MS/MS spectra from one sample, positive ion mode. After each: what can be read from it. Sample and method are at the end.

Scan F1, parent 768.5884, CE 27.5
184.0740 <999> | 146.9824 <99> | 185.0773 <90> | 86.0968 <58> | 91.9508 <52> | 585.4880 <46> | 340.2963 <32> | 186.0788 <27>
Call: The ion is C44H83NO7P+. Class: Glycerophospholipids. Estimated probability 0.96. The spectrum may be mixed. Observed at 9.6 min.
Peak assignments: 86.0968 = C5H12N+ | 184.0740 = C5H15NO4P+ | 585.4880 = C38H65O4+

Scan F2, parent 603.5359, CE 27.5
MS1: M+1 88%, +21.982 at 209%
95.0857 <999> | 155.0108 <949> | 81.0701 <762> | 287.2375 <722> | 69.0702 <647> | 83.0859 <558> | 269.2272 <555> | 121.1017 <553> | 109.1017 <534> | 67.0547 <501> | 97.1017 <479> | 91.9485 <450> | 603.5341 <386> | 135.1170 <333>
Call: Ion C39H71O4+, likely [M+H-H2O]+ of C39H72O5; structure open. A better scan would help confirm this. Estimated probability 0.76. Observed at 9.6 min.
Peak assignments: 67.0547 = C5H7+ | 69.0702 = C5H9+ | 81.0701 = C6H9+ | 83.0859 = C6H11+ | 95.0857 = C7H11+ | 97.1017 = C7H13+ | 109.1017 = C8H13+ | 121.1017 = C9H13+ | 135.1170 = C10H15+ | 269.2272 = C20H29+ | 287.2375 = C20H31O+ | 603.5341 = C39H71O4+ (precursor)

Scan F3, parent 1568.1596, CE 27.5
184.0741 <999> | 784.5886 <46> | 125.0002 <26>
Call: Probably PC 36:3, C44H82NO8P, as [2M+H]+. This ion alone may not settle the call. Estimated probability 0.81. Observed at 9.6 min.
Peak assignments: 184.0741 = C5H15NO4P+

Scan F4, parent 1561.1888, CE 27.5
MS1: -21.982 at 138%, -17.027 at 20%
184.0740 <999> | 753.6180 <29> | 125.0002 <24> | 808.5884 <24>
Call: Best ion formula, uncertain: C86H168N3O16P2+. Observed at 9.6 min.
Peak assignments: 184.0740 = C5H15NO4P+

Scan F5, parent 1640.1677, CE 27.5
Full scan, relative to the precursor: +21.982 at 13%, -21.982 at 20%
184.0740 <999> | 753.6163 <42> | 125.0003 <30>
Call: Best ion formula, uncertain: C94H165N2O16P2+. Observed at 9.6 min.
Peak assignments: 184.0740 = C5H15NO4P+

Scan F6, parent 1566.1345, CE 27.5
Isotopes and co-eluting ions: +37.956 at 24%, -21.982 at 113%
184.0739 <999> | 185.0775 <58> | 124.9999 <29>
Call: Best ion formula, uncertain: C86H164N2NaO16P2+. Observed at 9.6 min.

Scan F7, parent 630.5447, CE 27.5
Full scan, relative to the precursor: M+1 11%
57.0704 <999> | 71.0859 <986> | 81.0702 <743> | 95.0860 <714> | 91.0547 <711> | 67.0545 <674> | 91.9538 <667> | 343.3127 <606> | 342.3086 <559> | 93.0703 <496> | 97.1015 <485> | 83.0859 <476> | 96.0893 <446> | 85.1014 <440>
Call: Small ions: 97.1015 C7H13+, 95.0860 C7H11+, 93.0703 C7H9+, 91.0547 C7H7+, 85.1014 C6H13+, 83.0859 C6H11+, 81.0702 C6H9+, 71.0859 C5H11+, 67.0545 C5H7+, 57.0704 C4H9+. Formula: undetermined. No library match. Observed at 9.8 min.

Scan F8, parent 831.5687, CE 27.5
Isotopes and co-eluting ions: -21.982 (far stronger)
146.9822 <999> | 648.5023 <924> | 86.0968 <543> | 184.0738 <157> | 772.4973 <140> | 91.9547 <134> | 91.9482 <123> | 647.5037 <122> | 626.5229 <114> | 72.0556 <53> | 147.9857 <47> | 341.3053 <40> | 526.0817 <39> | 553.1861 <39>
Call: Precursor loses C3H9N to 772.4973. Small ions: 86.0968 C5H12N+. Formula: undetermined. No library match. Observed at 9.8 min.

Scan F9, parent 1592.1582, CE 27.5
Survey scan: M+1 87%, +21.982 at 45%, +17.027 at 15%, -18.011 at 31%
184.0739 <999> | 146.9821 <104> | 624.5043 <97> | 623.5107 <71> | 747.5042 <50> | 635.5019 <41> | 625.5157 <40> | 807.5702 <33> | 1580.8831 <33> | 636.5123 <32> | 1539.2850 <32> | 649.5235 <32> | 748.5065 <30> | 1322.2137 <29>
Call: Best ion formula, uncertain: C90H165N2O16P2+. Observed at 9.8 min.
Peak assignments: 184.0739 = C5H15NO4P+

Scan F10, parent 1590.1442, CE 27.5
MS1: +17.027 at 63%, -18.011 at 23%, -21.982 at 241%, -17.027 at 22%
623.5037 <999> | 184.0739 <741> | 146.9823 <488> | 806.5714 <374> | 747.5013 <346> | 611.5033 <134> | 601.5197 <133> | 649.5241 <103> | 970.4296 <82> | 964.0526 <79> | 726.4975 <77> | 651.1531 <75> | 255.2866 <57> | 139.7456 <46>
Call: Best ion formula, uncertain: C88H164N2NaO16P2+. This ion alone may not settle the call. Some main peaks are unassigned, so the spectrum may be mixed. Observed at 9.8 min.

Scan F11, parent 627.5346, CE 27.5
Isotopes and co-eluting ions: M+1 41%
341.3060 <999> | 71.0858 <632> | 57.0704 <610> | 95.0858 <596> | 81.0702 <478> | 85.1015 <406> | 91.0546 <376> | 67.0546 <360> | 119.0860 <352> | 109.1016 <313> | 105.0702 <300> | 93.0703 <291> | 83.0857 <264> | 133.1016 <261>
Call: Best ion formula, uncertain: C41H71O4+. Estimated probability 0.51. Observed at 9.8 min.
Peak assignments: 57.0704 = C4H9+ | 67.0546 = C5H7+ | 71.0858 = C5H11+ | 81.0702 = C6H9+ | 83.0857 = C6H11+ | 85.1015 = C6H13+ | 91.0546 = C7H7+ | 93.0703 = C7H9+ | 95.0858 = C7H11+ | 105.0702 = C8H9+ | 109.1016 = C8H13+ | 119.0860 = C9H11+ | 133.1016 = C10H13+ | 341.3060 = C21H41O3+

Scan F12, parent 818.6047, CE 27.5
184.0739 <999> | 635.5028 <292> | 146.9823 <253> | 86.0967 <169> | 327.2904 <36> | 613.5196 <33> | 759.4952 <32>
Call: Ion C48H85NO7P+, likely [M+H]+ of C48H84NO7P; structure open. Class: Glycerophospholipids. Estimated probability 0.85. The spectrum may be mixed. Observed at 9.8 min.
Peak assignments: 86.0967 = C5H12N+ | 184.0739 = C5H15NO4P+

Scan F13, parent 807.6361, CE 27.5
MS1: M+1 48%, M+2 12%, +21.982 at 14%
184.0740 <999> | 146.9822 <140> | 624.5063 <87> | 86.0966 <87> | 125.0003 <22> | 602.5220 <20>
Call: Tentatively the lipid SM 42:5;O2 (C47H87N2O6P, [M+H]+). Estimated probability 0.69. Observed at 9.8 min.
Peak assignments: 86.0966 = C5H12N+ | 184.0740 = C5H15NO4P+

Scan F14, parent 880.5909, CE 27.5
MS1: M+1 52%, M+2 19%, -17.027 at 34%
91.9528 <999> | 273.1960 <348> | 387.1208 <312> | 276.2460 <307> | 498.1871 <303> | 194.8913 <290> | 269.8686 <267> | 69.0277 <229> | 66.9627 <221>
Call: Best ion formula, uncertain: C45H87NO13P+. This ion alone may not settle the call. Some main peaks are unassigned, so the spectrum may be mixed. Observed at 9.9 min.

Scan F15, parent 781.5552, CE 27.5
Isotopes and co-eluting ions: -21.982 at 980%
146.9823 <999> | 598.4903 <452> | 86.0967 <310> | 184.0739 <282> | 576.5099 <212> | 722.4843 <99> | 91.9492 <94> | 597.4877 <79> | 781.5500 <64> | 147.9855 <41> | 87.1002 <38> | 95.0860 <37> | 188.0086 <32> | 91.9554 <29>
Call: [M+Na]+ of PC 34:2, C42H80NO8P. The selected precursor is its M+1 isotope peak. Estimated probability 0.92. Observed at 9.9 min.

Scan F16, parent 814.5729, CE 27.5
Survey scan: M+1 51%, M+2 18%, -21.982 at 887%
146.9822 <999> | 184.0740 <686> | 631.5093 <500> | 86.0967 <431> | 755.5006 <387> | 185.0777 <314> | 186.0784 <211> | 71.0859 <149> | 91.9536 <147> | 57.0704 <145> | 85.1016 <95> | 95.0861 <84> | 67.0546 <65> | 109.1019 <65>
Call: Probably PC O-38:6, C46H82NO7P, as [M+Na]+. A better scan would help confirm this. Estimated probability 0.84. Observed at 9.9 min.
Peak assignments: 57.0704 = C4H9+ | 67.0546 = C5H7+ | 71.0859 = C5H11+ | 85.1016 = C6H13+ | 86.0967 = C5H12N+ | 95.0861 = C7H11+ | 109.1019 = C8H13+ | 146.9822 = C2H5NaO4P+ | 755.5006 = C43H73NaO7P+ (C3H9N lost)

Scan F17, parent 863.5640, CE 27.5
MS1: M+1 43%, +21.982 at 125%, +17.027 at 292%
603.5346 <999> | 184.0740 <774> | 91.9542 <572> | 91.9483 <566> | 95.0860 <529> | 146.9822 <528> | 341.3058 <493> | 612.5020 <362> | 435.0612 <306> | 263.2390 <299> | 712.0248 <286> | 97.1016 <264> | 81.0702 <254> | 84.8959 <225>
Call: Small ions: 97.1016 C7H13+, 95.0860 C7H11+, 81.0702 C6H9+. Formula: undetermined. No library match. Observed at 9.9 min.

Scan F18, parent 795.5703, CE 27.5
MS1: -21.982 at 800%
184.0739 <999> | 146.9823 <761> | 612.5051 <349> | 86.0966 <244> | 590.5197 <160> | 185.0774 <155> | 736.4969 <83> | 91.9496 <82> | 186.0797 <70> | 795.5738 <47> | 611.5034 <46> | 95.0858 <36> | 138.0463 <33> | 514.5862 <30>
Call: Best ion formula, uncertain: C45H81NO8P+. Observed at 9.9 min.

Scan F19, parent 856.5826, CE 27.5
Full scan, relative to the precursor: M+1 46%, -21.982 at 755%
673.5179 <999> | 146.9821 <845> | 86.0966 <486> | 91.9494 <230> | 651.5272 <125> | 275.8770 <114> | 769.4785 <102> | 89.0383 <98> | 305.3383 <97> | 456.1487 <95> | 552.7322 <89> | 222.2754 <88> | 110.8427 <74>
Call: Ion C48H84NNaO8P+, likely [M+Na]+ of C48H84NO8P; structure open. Class: Glycerophospholipids. A better scan would help confirm this. Estimated probability 0.85. Observed at 9.9 min.
Peak assignments: 86.0966 = C5H12N+ | 89.0383 = C7H5+ | 146.9821 = C2H5NaO4P+ | 769.4785 = C43H71NaO8P+ (C5H13N lost)

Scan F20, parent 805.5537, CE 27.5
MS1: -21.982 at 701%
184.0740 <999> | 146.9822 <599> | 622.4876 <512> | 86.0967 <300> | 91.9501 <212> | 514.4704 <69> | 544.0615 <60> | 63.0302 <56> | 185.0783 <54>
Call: Probably PC 38:7, C46H78NO8P, as [M+H]+. The selected precursor is its M+1 isotope peak. Estimated probability 0.84. Observed at 9.9 min.

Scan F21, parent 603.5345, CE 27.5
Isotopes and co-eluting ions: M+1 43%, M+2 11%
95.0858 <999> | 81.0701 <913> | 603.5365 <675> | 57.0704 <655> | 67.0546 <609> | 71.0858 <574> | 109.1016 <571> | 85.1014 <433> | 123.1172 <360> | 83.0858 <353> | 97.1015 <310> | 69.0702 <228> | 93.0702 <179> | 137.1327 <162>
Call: Ion C39H71O4+, likely [M+H-H2O]+ of C39H72O5; structure open. Class: Glycerolipids. Estimated probability 0.89. Observed at 10.0 min.
Peak assignments: 57.0704 = C4H9+ | 67.0546 = C5H7+ | 69.0702 = C5H9+ | 71.0858 = C5H11+ | 81.0701 = C6H9+ | 83.0858 = C6H11+ | 85.1014 = C6H13+ | 93.0702 = C7H9+ | 95.0858 = C7H11+ | 97.1015 = C7H13+ | 109.1016 = C8H13+ | 123.1172 = C9H15+ | 137.1327 = C10H17+ | 603.5365 = C39H71O4+ (precursor)

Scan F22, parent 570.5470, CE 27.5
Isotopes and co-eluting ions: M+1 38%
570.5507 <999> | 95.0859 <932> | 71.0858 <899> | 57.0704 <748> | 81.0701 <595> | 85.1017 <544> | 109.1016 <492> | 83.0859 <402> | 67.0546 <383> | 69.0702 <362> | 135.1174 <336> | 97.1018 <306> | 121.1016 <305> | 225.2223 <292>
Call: Ranked ion formulas (unconfirmed): C35H72NO4+ (90% of fragment height). Assuming C35H72NO4+: assigned ions: 225.2223 C15H29O+, 135.1174 C10H15+, 121.1016 C9H13+, 109.1016 C8H13+, 97.1018 C7H13+, 95.0859 C7H11+, 85.1017 C6H13+, 83.0859 C6H11+, 81.0701 C6H9+, 71.0858 C5H11+, 69.0702 C5H9+, 67.0546 C5H7+, 57.0704 C4H9+. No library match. Observed at 10.0 min.

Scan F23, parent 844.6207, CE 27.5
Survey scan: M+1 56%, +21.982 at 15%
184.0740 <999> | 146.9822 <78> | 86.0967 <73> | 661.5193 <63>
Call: Best ion formula, uncertain: C48H88NNaO7P+. Estimated probability 0.52. Observed at 10.0 min.
Peak assignments: 86.0967 = C5H12N+ | 146.9822 = C2H5NaO4P+

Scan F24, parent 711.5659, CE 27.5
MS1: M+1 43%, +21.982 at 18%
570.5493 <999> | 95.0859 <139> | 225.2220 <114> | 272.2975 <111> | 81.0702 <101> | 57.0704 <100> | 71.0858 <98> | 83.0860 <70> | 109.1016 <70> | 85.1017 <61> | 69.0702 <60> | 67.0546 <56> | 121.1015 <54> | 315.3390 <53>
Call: Precursor loses C2H8NO4P to 570.5493. Small ions: 121.1015 C9H13+, 109.1016 C8H13+, 95.0859 C7H11+, 85.1017 C6H13+, 83.0860 C6H11+, 81.0702 C6H9+, 71.0858 C5H11+, 69.0702 C5H9+, 67.0546 C5H7+, 57.0704 C4H9+. Ranked ion formulas (unconfirmed): C44H75N2O5+ (97% of fragment height). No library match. Observed at 10.0 min.

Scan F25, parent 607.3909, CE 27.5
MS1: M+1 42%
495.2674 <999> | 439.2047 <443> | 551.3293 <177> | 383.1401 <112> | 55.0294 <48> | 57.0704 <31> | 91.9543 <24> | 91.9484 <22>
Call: Ion C38H56O4P+, likely [M+H]+ of C38H55O4P; structure open. Class: Organic phosphoric acids and derivatives. Estimated probability 0.88. Observed at 10.0 min.
Candidates for C38H55O4P [M+H]+, with the chance of each: CC(C)(C)c1ccc(OP(=O)(Oc2ccc(C(C)(C)C)cc2C(C)(C)C)Oc2ccc(C(C)(C)C)cc2C(C)(C)C)cc1 (in silico) (0.16) | (2-tert-butylphenyl) bis(2,4-ditert-butylphenyl) phosphate, CC(C)(C)c1ccc(OP(=O)(Oc2ccccc2C(C)(C)C)Oc2ccc(C(C)(C)C)cc2C(C)(C)C)c(C(C)(C)C)c1 (0.04) | something else (0.80)
Peak assignments: 383.1401 = C22H24O4P+ | 439.2047 = C26H32O4P+ | 495.2674 = C30H40O4P+ | 551.3293 = C34H48O4P+ (C4H8 lost)

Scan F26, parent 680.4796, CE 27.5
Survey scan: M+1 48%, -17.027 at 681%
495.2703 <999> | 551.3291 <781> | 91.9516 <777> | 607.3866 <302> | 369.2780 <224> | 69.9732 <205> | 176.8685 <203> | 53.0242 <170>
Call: The ion is C42H67NO4P+. This ion alone may not settle the call. Observed at 10.0 min.

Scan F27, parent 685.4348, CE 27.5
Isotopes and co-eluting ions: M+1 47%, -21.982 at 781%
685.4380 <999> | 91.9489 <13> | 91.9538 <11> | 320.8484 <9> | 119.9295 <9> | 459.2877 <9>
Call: Best ion formula, uncertain: C42H63NaO4P+. This ion alone may not settle the call. Observed at 10.0 min.

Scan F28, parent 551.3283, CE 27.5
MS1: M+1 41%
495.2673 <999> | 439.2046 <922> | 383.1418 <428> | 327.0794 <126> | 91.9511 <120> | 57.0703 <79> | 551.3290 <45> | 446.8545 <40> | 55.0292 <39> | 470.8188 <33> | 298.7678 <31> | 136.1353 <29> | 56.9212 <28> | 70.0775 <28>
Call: [M+H]+ of C34H47O4P; best candidate, uncertain: bis(2,4-ditert-butylphenyl) phenyl phosphate, CC(C)(C)c1ccc(OP(=O)(Oc2ccccc2)Oc2ccc(C(C)(C)C)cc2C(C)(C)C)c(C(C)(C)C)c1. Estimated probability 0.54. Observed at 10.0 min.
Candidates for C34H47O4P [M+H]+, with the chance of each: bis(2,4-ditert-butylphenyl) phenyl phosphate, CC(C)(C)c1ccc(OP(=O)(Oc2ccccc2)Oc2ccc(C(C)(C)C)cc2C(C)(C)C)c(C(C)(C)C)c1 (0.54) | something else (0.46)
Peak assignments: 57.0703 = C4H9+ | 327.0794 = C18H16O4P+ | 383.1418 = C22H24O4P+ | 439.2046 = C26H32O4P+ | 495.2673 = C30H40O4P+ (C4H8 lost) | 551.3290 = C34H48O4P+ (precursor)

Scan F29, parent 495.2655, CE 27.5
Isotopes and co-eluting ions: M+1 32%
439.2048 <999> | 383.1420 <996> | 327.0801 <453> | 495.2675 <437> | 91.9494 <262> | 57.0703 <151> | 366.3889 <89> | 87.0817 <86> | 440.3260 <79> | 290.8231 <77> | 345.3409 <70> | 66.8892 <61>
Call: Ion C30H40O4P+, likely [M+H]+ of C30H39O4P; structure open. Estimated probability 0.88. Observed at 10.0 min.
Candidates for C30H39O4P [M+H]+, with the chance of each: tris(4-tert-butylphenyl) phosphate, CC(C)(C)c1ccc(OP(=O)(Oc2ccc(C(C)(C)C)cc2)Oc2ccc(C(C)(C)C)cc2)cc1 (0.23) | Tris(tert-butylphenyl) phosphate, CC(C)(C)c1ccccc1OP(=O)(Oc1ccccc1C(C)(C)C)Oc1ccccc1C(C)(C)C (0.08) | something else (0.69)
Peak assignments: 57.0703 = C4H9+ | 87.0817 = C5H11O+ | 327.0801 = C18H16O4P+ | 383.1420 = C22H24O4P+ | 439.2048 = C26H32O4P+ (C4H8 lost) | 495.2675 = C30H40O4P+ (precursor)

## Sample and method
Organism: Mus musculus
MS platform: Thermo Q Exactive Orbitrap
This injection: medium: control diet; treatment: vehicle; material: blood plasma; chromatography: Reversed phase; Thermo Acclaim C30 (150 x 2.1mm,3um); diet: ctrl; sample source: Plasma
Study: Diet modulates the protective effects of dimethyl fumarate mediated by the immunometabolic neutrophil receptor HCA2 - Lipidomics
